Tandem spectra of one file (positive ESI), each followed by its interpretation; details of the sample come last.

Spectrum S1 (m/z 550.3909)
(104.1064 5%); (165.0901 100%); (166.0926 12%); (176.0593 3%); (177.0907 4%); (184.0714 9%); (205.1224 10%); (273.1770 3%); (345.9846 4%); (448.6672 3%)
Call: Tentative composition C32H56NO4S+. Confidence 0.54. Retention time: 8.6 min.
Peak formulas, by exact mass: m/z 104.1064 C5H14NO+; m/z 165.0901 C10H13O2+; m/z 177.0907 C11H13O2+; m/z 205.1224 C13H17O2+

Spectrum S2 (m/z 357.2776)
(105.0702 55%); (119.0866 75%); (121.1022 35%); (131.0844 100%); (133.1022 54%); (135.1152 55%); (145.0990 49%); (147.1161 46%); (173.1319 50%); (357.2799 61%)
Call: Low-mass fragments fit 173.1319 C13H17+, 147.1161 C11H15+, 131.0844 C10H11+, 105.0702 C8H9+. No confident formula. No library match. Retention time: 8.2 min.

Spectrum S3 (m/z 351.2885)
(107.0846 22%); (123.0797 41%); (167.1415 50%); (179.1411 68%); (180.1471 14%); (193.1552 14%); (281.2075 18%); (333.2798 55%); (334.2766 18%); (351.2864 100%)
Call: Ion formula C22H39O3+; adduct and structure open. Retention time: 8.5 min.

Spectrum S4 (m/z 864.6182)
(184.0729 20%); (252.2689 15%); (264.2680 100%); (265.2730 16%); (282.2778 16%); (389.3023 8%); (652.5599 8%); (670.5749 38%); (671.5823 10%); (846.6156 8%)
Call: Tentatively the lipid SHexCer 40:1;O2 (C46H89NO11S, [M+H]+). Confidence 0.61. Retention time: 8.8 min.
Peak formulas, by exact mass: m/z 184.0729 C9H12O4+•; m/z 252.2689 C17H34N+; m/z 264.2680 C18H34N+; m/z 282.2778 C18H36NO+; m/z 389.3023 C25H41O3+

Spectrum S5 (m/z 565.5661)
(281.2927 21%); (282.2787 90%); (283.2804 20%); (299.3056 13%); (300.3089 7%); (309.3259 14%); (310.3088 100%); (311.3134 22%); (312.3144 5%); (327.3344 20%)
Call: Likely N-[2-(hexadecanoylamino)ethyl]octadecanamide, CCCCCCCCCCCCCCCCCC(=O)NCCNC(=O)CCCCCCCCCCCCCCC or a close isomer (C36H72N2O2, [M+H]+). Likely class: Fatty Acyls. Confidence 0.73. Retention time: 10.1 min.
Peak formulas, by exact mass: m/z 282.2787 C18H36NO+; m/z 299.3056 C18H39N2O+; m/z 309.3259 C20H41N2+; m/z 310.3088 C20H40NO+; m/z 327.3344 C20H43N2O+
Chance of each structure for C36H72N2O2 [M+H]+: N-[2-(hexadecanoylamino)ethyl]octadecanamide, CCCCCCCCCCCCCCCCCC(=O)NCCNC(=O)CCCCCCCCCCCCCCC 73%; none of these 27%

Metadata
Species: Mus musculus
MS platform: impact
Material: caecum tissue
Extract: methanol-water (1:1)
Method: C18 RP-UHPLC, Bruker Maxis Impact, positive ESI
Health: colorectal cancer
Data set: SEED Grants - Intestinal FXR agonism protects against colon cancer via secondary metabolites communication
Keywords: SEED Grants, Mouse, GNPS, Metabolomics
MassIVE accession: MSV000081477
